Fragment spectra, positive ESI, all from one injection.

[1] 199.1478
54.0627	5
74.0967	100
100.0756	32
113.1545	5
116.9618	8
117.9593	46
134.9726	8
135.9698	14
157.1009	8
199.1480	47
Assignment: Ion formula C15H19+; adduct and structure open. This scan alone may not settle the call. Some main peaks are unassigned, so the spectrum may be mixed. Retention time: 6.1 min.

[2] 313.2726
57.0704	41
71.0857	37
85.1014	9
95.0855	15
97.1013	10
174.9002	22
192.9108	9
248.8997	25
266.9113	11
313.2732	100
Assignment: Ion formula C19H37O3+; adduct and structure open. This scan alone may not settle the call. (p = 0.92). Retention time: 6.2 min.
Fragment ions: m/z 313.2732 C19H37O3+ (precursor); m/z 97.1013 C7H13+; m/z 95.0855 C7H11+; m/z 85.1014 C6H13+; m/z 71.0857 C5H11+; m/z 57.0704 C4H9+

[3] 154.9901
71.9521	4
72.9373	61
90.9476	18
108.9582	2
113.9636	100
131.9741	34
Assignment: Reads as inorganic or metal-containing ion. (p = 0.80). Retention time: 6.2 min.

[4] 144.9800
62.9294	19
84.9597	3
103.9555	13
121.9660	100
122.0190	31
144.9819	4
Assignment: Reads as inorganic or metal-containing ion. (p = 0.80). Retention time: 6.2 min.

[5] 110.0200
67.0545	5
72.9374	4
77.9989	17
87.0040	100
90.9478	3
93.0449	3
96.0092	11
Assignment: Likely magnesium adduct ion: MgC2H4N3O+. This scan alone may not settle the call. (p = 0.90). Retention time: 6.2 min.

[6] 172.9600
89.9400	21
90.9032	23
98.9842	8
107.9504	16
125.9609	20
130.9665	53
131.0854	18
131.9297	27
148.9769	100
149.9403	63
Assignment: Reads as inorganic or metal-containing ion. (p = 0.80). Retention time: 6.3 min.

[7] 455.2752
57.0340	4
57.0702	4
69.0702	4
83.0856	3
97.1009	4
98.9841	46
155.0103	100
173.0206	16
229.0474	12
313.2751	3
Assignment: A weak lead: LPG O-15:1, C21H43O8P, [M+H]+. (p = 0.51). Retention time: 6.3 min.
Fragment ions: m/z 229.0474 C6H14O7P+; m/z 173.0206 C3H10O6P+; m/z 155.0103 C3H8O5P+; m/z 98.9841 H4O4P+; m/z 97.1009 C7H13+; m/z 69.0702 C5H9+; m/z 57.0702 C4H9+

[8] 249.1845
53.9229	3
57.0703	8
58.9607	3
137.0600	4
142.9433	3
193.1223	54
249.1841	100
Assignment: [M+H]+ of C16H24O2, probably 3',5'-Bis(tert-butyl)-4'-hydroxyacetophenone, CC(=O)c1cc(C(C)(C)C)c(O)c(C(C)(C)C)c1. (p = 0.75). Retention time: 6.3 min.
Fragment ions: m/z 249.1841 C16H25O2+ (precursor); m/z 193.1223 C12H17O2+ (*c1cc(C(C)=O)cc(C(C)(C)C)c1O); m/z 137.0600 C8H9O2+; m/z 57.0703 C4H9+ (*C(C)(C)C)
Candidates for C16H24O2 [M+H]+, with the chance of each: 0.75 3',5'-Bis(tert-butyl)-4'-hydroxyacetophenone, CC(=O)c1cc(C(C)(C)C)c(O)c(C(C)(C)C)c1; 0.03 1-(3,5-ditert-butyl-2-hydroxyphenyl)ethanone, CC(=O)c1cc(C(C)(C)C)cc(C(C)(C)C)c1O; 0.03 7-tert-butyl-2,2,8-trimethyl-3,4-dihydrochromen-6-ol, Cc1c2c(cc(O)c1C(C)(C)C)CCC(C)(C)O2; 0.19 none of these

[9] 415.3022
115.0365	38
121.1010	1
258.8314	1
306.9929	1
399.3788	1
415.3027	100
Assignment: Best ion formula, uncertain: C21H44NaO6+. This scan alone may not settle the call. (p = 0.88). Retention time: 6.4 min.
Fragment ions: m/z 415.3027 C21H44NaO6+ (precursor); m/z 115.0365 C3H8NaO3+

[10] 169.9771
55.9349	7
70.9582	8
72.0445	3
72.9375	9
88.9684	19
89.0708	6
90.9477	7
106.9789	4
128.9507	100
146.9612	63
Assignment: Reads as inorganic or metal-containing ion. (p = 0.80). Retention time: 6.4 min.

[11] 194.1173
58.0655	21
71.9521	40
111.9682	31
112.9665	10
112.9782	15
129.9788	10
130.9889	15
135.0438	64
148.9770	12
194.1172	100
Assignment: C11H16NO2+; most likely C11H16NO2 as [M]+. No structure assigned. Retention time: 6.4 min.

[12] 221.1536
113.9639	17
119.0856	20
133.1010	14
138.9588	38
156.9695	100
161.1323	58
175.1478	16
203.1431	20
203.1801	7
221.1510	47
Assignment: C14H21O2+; most likely C14H20O2 as [M+H]+. No structure assigned. Retention time: 6.4 min.

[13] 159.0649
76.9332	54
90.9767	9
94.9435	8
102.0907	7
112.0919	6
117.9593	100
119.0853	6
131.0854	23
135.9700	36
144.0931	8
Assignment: Reads as inorganic or metal-containing ion. This scan alone may not settle the call. (p = 0.78). Retention time: 6.4 min.

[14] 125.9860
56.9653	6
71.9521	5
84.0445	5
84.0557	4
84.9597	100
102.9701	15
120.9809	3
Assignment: Likely calcium adduct ion: CaC3H4NO2+. (p = 0.65). Retention time: 6.4 min.

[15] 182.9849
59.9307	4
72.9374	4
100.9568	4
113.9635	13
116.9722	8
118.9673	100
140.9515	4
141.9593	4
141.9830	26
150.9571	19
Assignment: Reads as inorganic or metal-containing ion. (p = 0.80). Retention time: 6.4 min.

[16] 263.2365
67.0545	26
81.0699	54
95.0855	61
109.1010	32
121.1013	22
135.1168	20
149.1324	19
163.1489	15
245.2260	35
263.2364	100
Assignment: Ion formula C18H31O+; adduct and structure open. (p = 1.00). Retention time: 6.4 min.
Fragment ions: m/z 263.2364 C18H31O+ (precursor); m/z 245.2260 C18H29+ (H2O lost); m/z 163.1489 C12H19+; m/z 149.1324 C11H17+; m/z 135.1168 C10H15+; m/z 121.1013 C9H13+; m/z 109.1010 C8H13+; m/z 95.0855 C7H11+; m/z 81.0699 C6H9+; m/z 67.0545 C5H7+

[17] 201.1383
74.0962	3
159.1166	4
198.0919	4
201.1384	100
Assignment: C13H17N2+; most likely C13H16N2 as [M+H]+. No structure assigned. (p = 0.73). Retention time: 6.6 min.
Fragment ions: m/z 201.1384 C13H17N2+ (precursor); m/z 159.1166 C12H15+ (CH2N2 lost); m/z 74.0962 C4H12N+
Candidates for C13H16N2 [M+H]+, with the chance of each: 0.06 C=NC=NC1=C(C)C=CCC=CC=CC1; 0.04 3,5-diazabicyclo[9.4.0]pentadeca-1(15),3,4,11,13-pentaene, C1=NCCCCCc2ccccc2CN=1; 0.04 C=C1C=CC=CCC=NC=CN(C)C=C1; 0.04 2-[(1S)-1-(2,3-dimethylphenyl)ethyl]-1H-imidazole, Cc1cccc(C(C)c2ncc[nH]2)c1C; 0.82 none of these

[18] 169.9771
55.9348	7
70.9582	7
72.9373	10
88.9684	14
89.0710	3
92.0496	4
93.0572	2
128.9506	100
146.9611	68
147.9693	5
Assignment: Reads as inorganic or metal-containing ion. (p = 0.80). Retention time: 6.7 min.

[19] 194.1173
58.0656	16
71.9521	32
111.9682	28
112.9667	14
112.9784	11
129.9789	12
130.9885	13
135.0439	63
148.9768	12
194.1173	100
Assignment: C11H16NO2+; most likely C11H16NO2 as [M]+. No structure assigned. Retention time: 6.7 min.

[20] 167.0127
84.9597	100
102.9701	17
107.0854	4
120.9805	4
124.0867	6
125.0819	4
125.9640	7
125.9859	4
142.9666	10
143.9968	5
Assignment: Reads as inorganic or metal-containing ion. (p = 0.80). Retention time: 6.7 min.

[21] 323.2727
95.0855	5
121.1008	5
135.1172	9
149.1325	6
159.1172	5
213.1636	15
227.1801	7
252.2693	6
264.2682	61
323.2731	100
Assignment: Best ion formula, uncertain: C24H35+. This scan alone may not settle the call. Retention time: 6.8 min.

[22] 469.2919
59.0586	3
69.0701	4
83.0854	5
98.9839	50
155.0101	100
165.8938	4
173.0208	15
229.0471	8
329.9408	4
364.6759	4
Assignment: A weak lead: LPG O-16:1, C22H45O8P, [M+H]+. (p = 0.69). Retention time: 6.8 min.
Fragment ions: m/z 229.0471 C6H14O7P+; m/z 173.0208 C3H10O6P+; m/z 155.0101 C3H8O5P+; m/z 98.9839 H4O4P+; m/z 83.0854 C6H11+

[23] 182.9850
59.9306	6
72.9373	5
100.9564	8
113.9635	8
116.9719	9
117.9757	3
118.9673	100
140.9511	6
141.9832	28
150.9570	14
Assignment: Reads as inorganic or metal-containing ion. (p = 0.80). Retention time: 6.8 min.

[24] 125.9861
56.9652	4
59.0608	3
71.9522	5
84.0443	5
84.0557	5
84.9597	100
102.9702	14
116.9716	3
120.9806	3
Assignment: Likely calcium adduct ion: CaC3H4NO2+. (p = 0.65). Retention time: 6.8 min.

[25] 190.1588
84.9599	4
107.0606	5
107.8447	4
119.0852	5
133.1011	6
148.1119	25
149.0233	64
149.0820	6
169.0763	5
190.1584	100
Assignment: Ion formula C13H20N+; adduct and structure open. Retention time: 6.9 min.

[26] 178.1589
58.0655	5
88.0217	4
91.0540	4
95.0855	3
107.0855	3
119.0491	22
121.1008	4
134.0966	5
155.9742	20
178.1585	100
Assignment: Best ion formula, uncertain: C12H20N+. Retention time: 6.9 min.

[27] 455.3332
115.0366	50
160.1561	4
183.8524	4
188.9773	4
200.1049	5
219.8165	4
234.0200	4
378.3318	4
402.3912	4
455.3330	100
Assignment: Best ion formula, uncertain: C24H48NaO6+. (p = 0.72). Retention time: 7.0 min.
Fragment ions: m/z 455.3330 C24H48NaO6+ (precursor); m/z 115.0366 C3H8NaO3+

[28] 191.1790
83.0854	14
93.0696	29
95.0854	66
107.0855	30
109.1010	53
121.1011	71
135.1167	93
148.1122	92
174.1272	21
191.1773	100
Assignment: Losses from the precursor: C4H8 to 135.1167. Small ions: 135.1167 C10H15+, 121.1011 C9H13+, 109.1010 C8H13+, 107.0855 C8H11+, 95.0854 C7H11+, 93.0696 C7H9+, 83.0854 C6H11+. Formula: undetermined. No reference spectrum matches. Retention time: 7.0 min.

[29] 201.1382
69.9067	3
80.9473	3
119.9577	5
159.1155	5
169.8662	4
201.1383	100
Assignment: Best ion formula, uncertain: C13H17N2+. This scan alone may not settle the call. Retention time: 7.0 min.

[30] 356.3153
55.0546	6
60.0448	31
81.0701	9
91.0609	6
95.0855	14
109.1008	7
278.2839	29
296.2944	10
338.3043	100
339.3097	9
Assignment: Likely the lipid Cer 21:1;O2 (C21H41NO3, [M+H]+). (p = 0.90). Retention time: 7.0 min.
Fragment ions: m/z 338.3043 C21H40NO2+ (H2O lost); m/z 296.2944 C19H38NO+ (C2H4O2 lost); m/z 278.2839 C19H36N+ (C2H6O3 lost); m/z 109.1008 C8H13+; m/z 95.0855 C7H11+; m/z 81.0701 C6H9+; m/z 60.0448 C2H6NO+; m/z 55.0546 C4H7+

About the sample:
Source: Rattus
MS platform: Q Exactive
Preparation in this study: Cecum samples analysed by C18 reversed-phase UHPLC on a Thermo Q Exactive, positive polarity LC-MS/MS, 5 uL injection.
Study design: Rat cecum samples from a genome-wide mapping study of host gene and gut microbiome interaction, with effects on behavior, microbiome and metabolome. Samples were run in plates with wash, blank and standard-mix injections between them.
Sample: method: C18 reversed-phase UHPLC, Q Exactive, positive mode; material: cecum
Title: SEED - Rat Cecum
Accession: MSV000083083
